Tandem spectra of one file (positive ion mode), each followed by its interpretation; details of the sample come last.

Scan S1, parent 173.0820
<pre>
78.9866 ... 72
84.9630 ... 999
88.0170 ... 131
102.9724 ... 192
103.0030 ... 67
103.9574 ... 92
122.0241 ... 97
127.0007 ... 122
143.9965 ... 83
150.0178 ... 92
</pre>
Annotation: Best ion formula, uncertain: C8H13O4+. A better scan would help confirm this. Some main peaks are unassigned, so the spectrum may be mixed. Observed at 0.8 min.

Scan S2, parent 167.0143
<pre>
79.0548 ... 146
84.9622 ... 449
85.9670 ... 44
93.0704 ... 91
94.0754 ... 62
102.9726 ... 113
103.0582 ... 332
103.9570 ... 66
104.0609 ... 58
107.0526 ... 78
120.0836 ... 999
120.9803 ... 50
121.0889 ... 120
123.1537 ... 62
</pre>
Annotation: Likely calcium adduct ion: CaC5H7N2O2+. A better scan would help confirm this. Observed at 0.7 min.

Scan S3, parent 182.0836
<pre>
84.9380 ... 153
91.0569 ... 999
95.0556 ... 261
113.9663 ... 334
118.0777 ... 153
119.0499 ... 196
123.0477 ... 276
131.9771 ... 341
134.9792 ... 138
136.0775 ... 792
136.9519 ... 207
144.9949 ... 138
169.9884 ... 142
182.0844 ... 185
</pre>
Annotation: Best ion formula, uncertain: C6H16NO3S+. A better scan would help confirm this. Some main peaks are unassigned, so the spectrum may be mixed. Observed at 0.5 min.

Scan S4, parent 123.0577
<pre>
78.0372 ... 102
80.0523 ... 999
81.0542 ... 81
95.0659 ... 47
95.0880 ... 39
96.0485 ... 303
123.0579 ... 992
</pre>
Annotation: Precursor loses HNCO to 80.0523, CH3NO to 78.0372. Observed at 0.9 min.

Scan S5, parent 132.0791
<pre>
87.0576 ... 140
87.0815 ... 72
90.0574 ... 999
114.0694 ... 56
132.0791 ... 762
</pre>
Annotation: Precursor loses CH3NO to 87.0576. Fragments with one fitting formula: 87.0815 C5H11O+. Observed at 0.3 min.

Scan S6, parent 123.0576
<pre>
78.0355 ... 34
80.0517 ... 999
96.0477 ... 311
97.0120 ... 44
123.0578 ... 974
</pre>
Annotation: Precursor loses HCN to 96.0477, HNCO to 80.0517. Observed at 0.9 min.

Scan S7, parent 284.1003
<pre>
81.0739 ... 179
82.0752 ... 101
83.0910 ... 136
98.1080 ... 73
110.9961 ... 80
114.0623 ... 94
126.0352 ... 71
130.0998 ... 82
135.0325 ... 315 [C7H5NO2+•]
152.0582 ... 999 [C7H8N2O2+•]
153.0636 ... 80
164.9096 ... 85
260.9529 ... 94
272.9010 ... 87
</pre>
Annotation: C10H14N5O5+; most likely C10H13N5O5 as [M+H]+. No structure assigned. Observed at 0.6 min.

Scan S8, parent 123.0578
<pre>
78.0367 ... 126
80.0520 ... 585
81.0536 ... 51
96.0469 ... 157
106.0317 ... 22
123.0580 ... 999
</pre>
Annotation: Precursor loses HCN to 96.0469, HNCO to 80.0520, CH3NO to 78.0367. Observed at 0.5 min.

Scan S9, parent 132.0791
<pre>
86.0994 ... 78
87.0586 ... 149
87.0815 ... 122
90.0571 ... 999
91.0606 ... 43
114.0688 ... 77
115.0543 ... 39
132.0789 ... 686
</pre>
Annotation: Precursor loses CH3NO to 87.0586. Fragments with one fitting formula: 87.0815 C5H11O+. Observed at 0.4 min.

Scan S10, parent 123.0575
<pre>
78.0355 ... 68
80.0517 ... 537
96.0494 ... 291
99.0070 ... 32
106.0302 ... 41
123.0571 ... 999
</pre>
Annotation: Precursor loses HNCO to 80.0517, CH3NO to 78.0355. Observed at 1.0 min.

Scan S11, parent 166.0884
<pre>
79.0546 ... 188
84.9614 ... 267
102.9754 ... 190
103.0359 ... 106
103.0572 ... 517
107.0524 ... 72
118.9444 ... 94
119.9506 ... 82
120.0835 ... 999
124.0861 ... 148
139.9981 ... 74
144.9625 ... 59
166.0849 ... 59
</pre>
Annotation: Precursor loses CH2O2 to 120.0835. Fragments with one fitting formula: 79.0546 C6H7+. Observed at 0.6 min.

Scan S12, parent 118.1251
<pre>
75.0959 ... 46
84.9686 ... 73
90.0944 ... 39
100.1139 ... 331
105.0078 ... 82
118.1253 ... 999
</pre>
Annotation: Precursor loses H2O to 100.1139, C2H4 to 90.0944. Observed at 0.3 min.

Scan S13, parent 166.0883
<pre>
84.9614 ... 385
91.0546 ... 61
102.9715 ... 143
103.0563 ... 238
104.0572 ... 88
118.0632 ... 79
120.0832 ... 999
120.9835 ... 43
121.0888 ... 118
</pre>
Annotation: Precursor loses CH2O2 to 120.0832. Fragments with one fitting formula: 91.0546 C7H7+. Observed at 0.7 min.

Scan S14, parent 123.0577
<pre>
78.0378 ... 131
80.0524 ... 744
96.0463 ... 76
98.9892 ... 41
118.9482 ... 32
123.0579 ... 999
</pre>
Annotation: Precursor loses HCN to 96.0463, HNCO to 80.0524. Observed at 0.9 min.

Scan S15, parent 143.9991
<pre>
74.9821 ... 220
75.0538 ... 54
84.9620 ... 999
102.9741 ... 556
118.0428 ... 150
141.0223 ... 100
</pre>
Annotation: Likely inorganic or metal-containing ion. A better scan would help confirm this. Observed at 0.7 min.

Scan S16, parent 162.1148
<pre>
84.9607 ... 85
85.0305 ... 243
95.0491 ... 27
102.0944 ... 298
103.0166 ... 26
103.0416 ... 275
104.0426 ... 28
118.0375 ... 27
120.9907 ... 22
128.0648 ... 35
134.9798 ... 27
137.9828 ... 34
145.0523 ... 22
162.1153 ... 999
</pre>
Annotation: Precursor loses C3H9N to 103.0416, C2H4O2 to 102.0944. Observed at 0.4 min.

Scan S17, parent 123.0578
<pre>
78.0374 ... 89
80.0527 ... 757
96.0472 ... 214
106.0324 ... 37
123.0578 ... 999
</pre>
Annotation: Precursor loses HCN to 96.0472, HNCO to 80.0527, CH3NO to 78.0374. Observed at 0.5 min.

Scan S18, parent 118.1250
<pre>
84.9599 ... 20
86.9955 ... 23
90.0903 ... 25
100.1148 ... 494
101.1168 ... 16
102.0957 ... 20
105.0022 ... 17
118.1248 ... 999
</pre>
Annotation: Precursor loses H2O to 100.1148. Observed at 0.3 min.

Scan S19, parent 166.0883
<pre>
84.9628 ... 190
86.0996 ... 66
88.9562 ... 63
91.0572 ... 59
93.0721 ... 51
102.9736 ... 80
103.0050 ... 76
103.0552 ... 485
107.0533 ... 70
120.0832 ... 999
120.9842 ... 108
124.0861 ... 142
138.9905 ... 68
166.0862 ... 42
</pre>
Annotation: Precursor loses CH2O2 to 120.0832. Fragments with one fitting formula: 103.0552 C8H7+. Observed at 0.6 min.

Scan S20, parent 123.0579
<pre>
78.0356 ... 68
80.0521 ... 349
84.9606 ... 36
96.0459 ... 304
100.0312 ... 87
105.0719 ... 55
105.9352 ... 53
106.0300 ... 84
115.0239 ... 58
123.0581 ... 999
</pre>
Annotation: Precursor loses HCN to 96.0459, HNCO to 80.0521, CH3NO to 78.0356. Observed at 0.9 min.

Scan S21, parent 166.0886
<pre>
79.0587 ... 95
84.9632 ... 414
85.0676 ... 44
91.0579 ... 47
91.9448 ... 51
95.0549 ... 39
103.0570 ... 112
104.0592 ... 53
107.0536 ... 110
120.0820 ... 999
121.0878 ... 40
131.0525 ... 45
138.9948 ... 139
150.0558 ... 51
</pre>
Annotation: Precursor loses CH2O2 to 120.0820. Fragments with one fitting formula: 120.0820 C8H10N+. Often a marker: 120.0820 (phenylalanine immonium); isomers are possible. Observed at 0.6 min.

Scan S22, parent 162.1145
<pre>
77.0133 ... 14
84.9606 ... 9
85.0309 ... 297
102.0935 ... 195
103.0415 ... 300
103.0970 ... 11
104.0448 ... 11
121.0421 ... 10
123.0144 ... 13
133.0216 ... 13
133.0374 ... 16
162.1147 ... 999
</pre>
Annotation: Precursor loses C3H9N to 103.0415, C2H4O2 to 102.0935. Observed at 0.3 min.

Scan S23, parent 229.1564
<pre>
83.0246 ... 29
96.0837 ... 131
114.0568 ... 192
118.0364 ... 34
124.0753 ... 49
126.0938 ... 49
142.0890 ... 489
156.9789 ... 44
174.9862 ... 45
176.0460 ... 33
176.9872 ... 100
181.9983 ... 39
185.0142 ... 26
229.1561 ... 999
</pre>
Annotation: Ion formula C11H21N2O3+; adduct and structure open. A better scan would help confirm this. Observed at 0.3 min.

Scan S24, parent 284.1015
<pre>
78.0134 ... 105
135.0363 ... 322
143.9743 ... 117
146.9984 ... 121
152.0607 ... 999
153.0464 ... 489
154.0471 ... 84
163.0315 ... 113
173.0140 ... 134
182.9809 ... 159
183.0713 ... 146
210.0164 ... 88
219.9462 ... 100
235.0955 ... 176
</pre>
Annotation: Ion formula C10H14N5O5+; adduct and structure open. A better scan would help confirm this. Some main peaks are unassigned, so the spectrum may be mixed. Observed at 0.6 min.

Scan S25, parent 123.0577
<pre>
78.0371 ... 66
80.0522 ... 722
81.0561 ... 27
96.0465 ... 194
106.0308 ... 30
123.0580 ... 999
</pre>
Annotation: Precursor loses HCN to 96.0465, HNCO to 80.0522. Observed at 0.4 min.

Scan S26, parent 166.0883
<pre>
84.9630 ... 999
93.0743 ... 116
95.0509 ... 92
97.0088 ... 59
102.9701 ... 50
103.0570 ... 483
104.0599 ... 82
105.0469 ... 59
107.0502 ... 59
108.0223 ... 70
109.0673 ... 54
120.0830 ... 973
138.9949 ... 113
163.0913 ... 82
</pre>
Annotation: Precursor loses CH2O2 to 120.0830. Fragments with one fitting formula: 107.0502 C7H7O+. Observed at 0.7 min.

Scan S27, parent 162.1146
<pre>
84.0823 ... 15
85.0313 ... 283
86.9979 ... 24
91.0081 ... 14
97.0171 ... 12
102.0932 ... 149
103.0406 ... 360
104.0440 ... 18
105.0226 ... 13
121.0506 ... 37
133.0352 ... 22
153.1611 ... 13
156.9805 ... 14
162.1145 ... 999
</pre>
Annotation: Precursor loses C3H9N to 103.0406, C2H4O2 to 102.0932. Observed at 0.3 min.

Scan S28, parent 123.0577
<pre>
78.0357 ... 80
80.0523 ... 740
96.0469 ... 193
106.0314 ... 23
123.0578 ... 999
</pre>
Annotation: Precursor loses HCN to 96.0469, HNCO to 80.0523, CH3NO to 78.0357. Observed at 0.4 min.

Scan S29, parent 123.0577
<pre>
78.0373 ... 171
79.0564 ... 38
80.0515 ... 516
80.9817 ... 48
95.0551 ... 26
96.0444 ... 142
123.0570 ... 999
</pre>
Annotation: Precursor loses HNCO to 80.0515, CH3NO to 78.0373. Observed at 0.9 min.

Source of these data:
Source: Mus musculus
Acquired on: maXis
This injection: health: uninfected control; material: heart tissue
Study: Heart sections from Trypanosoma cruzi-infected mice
